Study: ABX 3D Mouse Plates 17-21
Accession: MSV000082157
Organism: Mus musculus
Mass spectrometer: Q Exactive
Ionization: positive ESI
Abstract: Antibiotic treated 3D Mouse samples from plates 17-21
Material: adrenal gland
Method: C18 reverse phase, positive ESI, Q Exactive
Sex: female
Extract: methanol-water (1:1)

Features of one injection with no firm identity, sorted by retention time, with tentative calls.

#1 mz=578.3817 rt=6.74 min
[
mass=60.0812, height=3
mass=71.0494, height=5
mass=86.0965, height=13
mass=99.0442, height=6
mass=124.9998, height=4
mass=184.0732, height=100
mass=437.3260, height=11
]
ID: C29H57NO8P+; most likely C29H56NO8P as [M+H]+. No structure assigned.
Assigned peaks: 71.0494 = C4H7O+ | 86.0965 = C5H12N+ | 99.0442 = C5H7O2+ | 184.0732 = C5H15NO4P+ | 437.3260 = C26H45O5+

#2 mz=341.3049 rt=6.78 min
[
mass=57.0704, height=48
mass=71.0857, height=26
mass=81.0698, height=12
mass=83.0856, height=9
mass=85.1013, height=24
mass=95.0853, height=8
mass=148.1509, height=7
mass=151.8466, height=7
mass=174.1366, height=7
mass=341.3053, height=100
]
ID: Ion formula probably C21H41O3+. Possibly formed in the source.
Assigned peaks: 57.0704 = C4H9+ | 71.0857 = C5H11+ | 81.0698 = C6H9+ | 83.0856 = C6H11+ | 85.1013 = C6H13+ | 95.0853 = C7H11+ | 341.3053 = C21H41O3+ (precursor)

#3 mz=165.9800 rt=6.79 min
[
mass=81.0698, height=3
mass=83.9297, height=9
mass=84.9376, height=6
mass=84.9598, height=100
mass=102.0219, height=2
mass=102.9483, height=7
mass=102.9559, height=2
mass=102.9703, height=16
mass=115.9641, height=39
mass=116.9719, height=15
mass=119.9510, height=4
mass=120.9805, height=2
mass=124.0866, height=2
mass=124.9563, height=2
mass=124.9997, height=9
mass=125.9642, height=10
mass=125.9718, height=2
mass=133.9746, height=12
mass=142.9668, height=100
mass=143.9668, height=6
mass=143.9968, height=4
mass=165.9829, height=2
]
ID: Reads as inorganic or metal-containing ion.

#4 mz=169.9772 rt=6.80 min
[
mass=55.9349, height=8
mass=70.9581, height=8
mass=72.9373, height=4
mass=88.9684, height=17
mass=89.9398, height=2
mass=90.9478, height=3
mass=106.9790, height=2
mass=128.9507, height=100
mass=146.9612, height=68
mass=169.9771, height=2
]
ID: Reads as inorganic or metal-containing ion.

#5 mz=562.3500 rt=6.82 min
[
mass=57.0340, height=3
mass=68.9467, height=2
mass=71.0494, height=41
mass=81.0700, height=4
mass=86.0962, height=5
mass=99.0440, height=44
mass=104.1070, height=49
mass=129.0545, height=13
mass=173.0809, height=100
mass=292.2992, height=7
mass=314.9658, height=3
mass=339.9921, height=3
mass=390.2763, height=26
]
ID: Ion formula probably C28H53NO8P+. Another ion of the same compound would help confirm this.
Assigned peaks: 71.0494 = C4H7O+ | 86.0962 = C5H12N+ | 99.0440 = C5H7O2+ | 104.1070 = C5H14NO+ | 129.0545 = C6H9O3+ | 173.0809 = C8H13O4+ | 292.2992 = C20H38N+ | 390.2763 = C20H41NO4P+

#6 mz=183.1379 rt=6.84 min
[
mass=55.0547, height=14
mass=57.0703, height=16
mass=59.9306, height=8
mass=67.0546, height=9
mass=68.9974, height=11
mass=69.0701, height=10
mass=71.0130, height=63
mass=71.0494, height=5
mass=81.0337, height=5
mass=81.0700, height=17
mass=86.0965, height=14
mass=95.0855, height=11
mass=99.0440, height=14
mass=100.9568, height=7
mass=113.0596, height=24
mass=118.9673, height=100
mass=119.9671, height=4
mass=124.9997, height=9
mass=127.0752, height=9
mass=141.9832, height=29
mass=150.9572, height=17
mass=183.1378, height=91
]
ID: Small ions: 127.0752 C7H11O2+, 113.0596 C6H9O2+, 99.0440 C5H7O2+, 95.0855 C7H11+, 81.0700 C6H9+, 81.0337 C5H5O+, 71.0130 C3H3O2+, 69.0701 C5H9+, 67.0546 C5H7+, 57.0703 C4H9+, 55.0547 C4H7+.

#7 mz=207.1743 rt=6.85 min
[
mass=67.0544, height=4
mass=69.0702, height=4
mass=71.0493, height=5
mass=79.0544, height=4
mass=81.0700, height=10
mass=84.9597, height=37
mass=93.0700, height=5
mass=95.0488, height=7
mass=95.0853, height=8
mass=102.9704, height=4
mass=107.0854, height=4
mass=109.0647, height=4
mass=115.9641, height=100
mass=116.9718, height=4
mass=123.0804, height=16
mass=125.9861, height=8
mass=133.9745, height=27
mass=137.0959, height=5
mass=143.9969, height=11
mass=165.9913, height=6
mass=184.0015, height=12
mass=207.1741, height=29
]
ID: The ion is C14H23O+. This scan alone may not settle the call. Much of the strong signal is not assigned to this ion.

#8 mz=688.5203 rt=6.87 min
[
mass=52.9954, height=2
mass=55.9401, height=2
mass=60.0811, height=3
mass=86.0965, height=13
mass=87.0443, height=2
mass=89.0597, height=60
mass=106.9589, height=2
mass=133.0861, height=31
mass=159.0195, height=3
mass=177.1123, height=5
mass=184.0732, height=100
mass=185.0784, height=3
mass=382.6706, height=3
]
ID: Small ions: 133.0861 C6H13O3+, 89.0597 C4H9O2+, 86.0965 C5H12N+. Often a marker: 133.0861 (polyethylene glycol unit), 89.0597 (polyethylene glycol unit); isomers are possible.

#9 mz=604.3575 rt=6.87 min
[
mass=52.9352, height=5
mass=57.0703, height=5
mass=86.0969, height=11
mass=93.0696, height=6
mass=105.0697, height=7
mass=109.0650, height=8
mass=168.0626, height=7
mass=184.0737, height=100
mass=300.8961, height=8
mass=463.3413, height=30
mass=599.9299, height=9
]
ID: Ion formula probably C28H56NNaO9P+. Another ion of the same compound would help confirm this.
Assigned peaks: 57.0703 = C4H9+ | 86.0969 = C5H12N+ | 93.0696 = C7H9+ | 105.0697 = C8H9+ | 109.0650 = C7H9O+ | 168.0626 = C6H11NNaO3+

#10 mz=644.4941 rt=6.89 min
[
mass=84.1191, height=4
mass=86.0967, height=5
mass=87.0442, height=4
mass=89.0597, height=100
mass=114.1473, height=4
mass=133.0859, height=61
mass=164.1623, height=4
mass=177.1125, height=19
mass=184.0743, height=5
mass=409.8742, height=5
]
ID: C32H70NO11+; most likely C32H66O11 as [M+NH4]+. No structure assigned. Class: Organooxygen compounds.
Assigned peaks: 89.0597 = C4H9O2+ | 133.0859 = C6H13O3+ | 177.1125 = C8H17O4+
Chance of each structure for C32H66O11 [M+NH4]+: CCCCCCCCCCCCOCCOCCOCCOCCOCCOCCOCCOCCOCCOCCO (0.37) | CC(C)CC(C)CC(CC(C)C)OCCOCCOCCOCCOCCOCCOCCOCCOCCOCCO (0.06) | CCCCCCCCCCC(C)OCCOCCOCCOCCOCCOCCOCCOCCOCCOCCO (in silico) (0.04) | other (0.53)

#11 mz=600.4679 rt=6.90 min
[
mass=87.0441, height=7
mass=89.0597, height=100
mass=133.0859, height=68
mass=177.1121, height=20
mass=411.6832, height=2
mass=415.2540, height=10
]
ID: Likely Polidocanol, CCCCCCCCCCCCOCCOCCOCCOCCOCCOCCOCCOCCOCCO or a close isomer (C30H62O10, [M+NH4]+). Class: Organooxygen compounds.
Assigned peaks: 87.0441 = C4H7O2+ | 89.0597 = C4H9O2+ | 133.0859 = C6H13O3+ | 177.1121 = C8H17O4+ | 415.2540 = C18H39O10+
Chance of each structure for C30H62O10 [M+NH4]+: Polidocanol, CCCCCCCCCCCCOCCOCCOCCOCCOCCOCCOCCOCCOCCO (0.86) | other (0.14)

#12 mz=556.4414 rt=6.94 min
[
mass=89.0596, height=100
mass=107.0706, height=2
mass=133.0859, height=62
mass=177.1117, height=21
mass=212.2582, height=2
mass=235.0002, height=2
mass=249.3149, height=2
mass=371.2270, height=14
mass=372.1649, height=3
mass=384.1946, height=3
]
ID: Likely Octaethylene glycol monododecyl ether, CCCCCCCCCCCCOCCOCCOCCOCCOCCOCCOCCOCCO or a close isomer (C28H58O9, [M+NH4]+). Class: Organooxygen compounds.
Assigned peaks: 89.0596 = C4H9O2+ | 133.0859 = C6H13O3+ | 177.1117 = C8H17O4+ | 371.2270 = C16H35O9+
Chance of each structure for C28H58O9 [M+NH4]+: Octaethylene glycol monododecyl ether, CCCCCCCCCCCCOCCOCCOCCOCCOCCOCCOCCOCCO (0.74) | other (0.26)

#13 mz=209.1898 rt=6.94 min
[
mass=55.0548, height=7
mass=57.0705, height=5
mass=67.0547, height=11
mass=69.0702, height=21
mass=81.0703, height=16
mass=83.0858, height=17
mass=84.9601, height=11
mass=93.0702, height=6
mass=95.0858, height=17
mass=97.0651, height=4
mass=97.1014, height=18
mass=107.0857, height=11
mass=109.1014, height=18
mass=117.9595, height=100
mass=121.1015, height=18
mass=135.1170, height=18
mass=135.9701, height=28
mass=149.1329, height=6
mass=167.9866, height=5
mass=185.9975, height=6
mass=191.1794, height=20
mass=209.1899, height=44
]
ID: The ion is C14H25O+.
Assigned peaks: 55.0548 = C4H7+ | 57.0705 = C4H9+ | 67.0547 = C5H7+ | 69.0702 = C5H9+ | 81.0703 = C6H9+ | 83.0858 = C6H11+ | 93.0702 = C7H9+ | 95.0858 = C7H11+ | 97.0651 = C6H9O+ | 97.1014 = C7H13+ | 107.0857 = C8H11+ | 109.1014 = C8H13+ | 121.1015 = C9H13+ loss of C5H12O | 135.1170 = C10H15+ loss of C4H10O | 149.1329 = C11H17+ loss of C3H8O | 191.1794 = C14H23+ loss of H2O | 209.1899 = C14H25O+ (precursor)

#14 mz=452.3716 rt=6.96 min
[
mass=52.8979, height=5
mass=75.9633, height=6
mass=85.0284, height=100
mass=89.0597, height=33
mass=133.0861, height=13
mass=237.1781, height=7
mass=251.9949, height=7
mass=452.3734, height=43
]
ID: Ion formula probably C27H50NO4+. This scan alone may not settle the call.
Assigned peaks: 85.0284 = C4H5O2+ | 452.3734 = C27H50NO4+ (precursor)

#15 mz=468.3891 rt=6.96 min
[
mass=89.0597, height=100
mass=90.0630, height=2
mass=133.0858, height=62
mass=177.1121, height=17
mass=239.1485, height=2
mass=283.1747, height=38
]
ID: C24H54NO7+; most likely C24H50O7 as [M+NH4]+. No structure assigned. Class: Organooxygen compounds.
Assigned peaks: 283.1747 = C12H27O7+
Chance of each structure for C24H50O7 [M+NH4]+: Hexaethylene glycol monododecyl ether, CCCCCCCCCCCCOCCOCCOCCOCCOCCOCCO (0.15) | CCCCCCCCCCC(C)OCCOCCOCCOCCOCCOCCO (in silico) (0.05) | CCCCCCCC(CCCC)OCCOCCOCCOCCOCCOCCO (0.04) | other (0.76)
